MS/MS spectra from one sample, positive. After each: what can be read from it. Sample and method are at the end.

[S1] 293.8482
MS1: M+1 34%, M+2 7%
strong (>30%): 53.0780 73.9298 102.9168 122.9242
Likely inorganic or metal-containing ion. (p = 0.65). RT = 465 s CE 50.

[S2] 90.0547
strong (>30%): 44.0494 [C2H6N+] 72.0809
medium (5-30%): 55.0535
C3H8NO2+; most likely C3H7NO2 as [M+H]+. No structure assigned. (p = 0.83). RT = 461 s CE 50.
Possible structures for C3H7NO2 [M+H]+ (probability): beta-Alanine, NCCC(=O)O (0.30); Sarcosine, CNCC(=O)O (0.03); other (0.67)

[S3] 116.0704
strong (>30%): 70.0650 [C4H8N+]
medium (5-30%): 116.0702 [C5H10NO2+ (precursor)]
weak (<5%): 87.0522 94.0359
C5H10NO2+; most likely C5H9NO2 as [M+H]+. No structure assigned. Class: Carboxylic acids and derivatives. (p = 0.84). RT = 464 s CE 50.
Possible structures for C5H9NO2 [M+H]+ (probability): Proline, O=C(O)C1CCCN1 (0.37); Allylglycine, C=CCC(N)C(=O)O (0.04); other (0.59)

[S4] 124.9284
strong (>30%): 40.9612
Likely inorganic or metal-containing ion. (p = 0.65) The spectrum may be mixed. RT = 459 s CE 50.

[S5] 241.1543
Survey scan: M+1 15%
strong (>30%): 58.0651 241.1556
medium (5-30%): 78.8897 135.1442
Ion formula probably C12H21N2O3+. RT = 463 s CE 50.

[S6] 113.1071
strong (>30%): 113.1071 [C6H13N2+ (precursor)]
medium (5-30%): 70.0651 [C4H8N+] 89.9186 96.0808 [C6H10N+] 109.0598
C6H13N2+; most likely C6H12N2 as [M+H]+. No structure assigned. (p = 0.87) The spectrum may be mixed. RT = 466 s CE 50.

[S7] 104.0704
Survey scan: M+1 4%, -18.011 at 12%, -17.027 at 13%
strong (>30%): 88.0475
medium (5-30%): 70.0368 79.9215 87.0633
Ion formula probably C4H10NO2+. Some main peaks are unassigned, so the spectrum may be mixed. RT = 463 s CE 50.

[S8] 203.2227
strong (>30%): 84.0810 [C5H10N+] 112.1125 129.1386 [C7H17N2+ from *CCCCNCCCN]
medium (5-30%): 58.0655 [C3H8N+]
[M+H]+ of C10H26N4: Spermine, NCCCNCCCCNCCCN. Class: Organonitrogen compounds. (p = 0.93). RT = 459 s CE 50.
Possible structures for C10H26N4 [M+H]+ (probability): Spermine, NCCCNCCCCNCCCN (0.93); other (0.07)

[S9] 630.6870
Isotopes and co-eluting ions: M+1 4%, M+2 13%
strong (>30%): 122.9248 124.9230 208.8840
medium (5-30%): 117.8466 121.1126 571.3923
Likely inorganic or metal-containing ion. (p = 0.80). RT = 460 s CE 50.

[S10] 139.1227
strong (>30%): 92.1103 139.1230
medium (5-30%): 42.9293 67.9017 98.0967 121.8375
Composition C8H15N2+; not identified further. This scan alone may not settle the call. RT = 460 s CE 50.

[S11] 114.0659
strong (>30%): 44.0494 [C2H6N+] 114.0660 [C4H8N3O+ (precursor)]
medium (5-30%): 44.0033 86.0717 [C3H8N3+]
C4H8N3O+; most likely C4H7N3O as [M+H]+. No structure assigned. (p = 0.86). RT = 462 s CE 50.
Possible structures for C4H7N3O [M+H]+ (probability): Creatinine, CN1CC(=O)NC1=N (0.37); other (0.63)

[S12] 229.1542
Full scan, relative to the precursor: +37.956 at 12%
strong (>30%): 70.0653 [C4H8N+] 229.1551 [C11H21N2O3+ (precursor)]
medium (5-30%): 61.9380 142.0862 [C7H12NO2+]
C11H21N2O3+; most likely C11H20N2O3 as [M+H]+. No structure assigned. Class: Carboxylic acids and derivatives. (p = 0.90). RT = 458 s CE 50.

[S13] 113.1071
strong (>30%): 113.1073 [C6H13N2+ (precursor)]
medium (5-30%): 41.9275 43.9310 54.8924 70.0652 [C4H8N+] 96.0808 [C6H10N+]
C6H13N2+; most likely C6H12N2 as [M+H]+. No structure assigned. (p = 0.82) The spectrum may be mixed. RT = 460 s CE 50.

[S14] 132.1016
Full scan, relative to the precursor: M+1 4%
strong (>30%): 86.0963 [C5H12N+]
medium (5-30%): 44.0494 [C2H6N+] 69.0698 [C5H9+] 132.1020 [C6H14NO2+ (precursor)]
[M+H]+ of C6H13NO2; probably Leucine, CC(C)CC(N)C(=O)O or a near isomer. Class: Carboxylic acids and derivatives. (p = 0.82). RT = 462 s CE 50.
Possible structures for C6H13NO2 [M+H]+ (probability): Leucine, CC(C)CC(N)C(=O)O (0.82); other (0.18)

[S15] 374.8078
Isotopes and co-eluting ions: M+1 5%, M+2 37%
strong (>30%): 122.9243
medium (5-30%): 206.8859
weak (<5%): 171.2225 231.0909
Likely inorganic or metal-containing ion. (p = 0.65). RT = 460 s CE 50.

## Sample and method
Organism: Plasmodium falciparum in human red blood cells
Instrument: Thermo Orbitrap Exploris 240
Treatment: vehicle (DMSO)
Health: infected
Material: red blood cells
Time: 8 h
Strain: PfD7-GFP
Run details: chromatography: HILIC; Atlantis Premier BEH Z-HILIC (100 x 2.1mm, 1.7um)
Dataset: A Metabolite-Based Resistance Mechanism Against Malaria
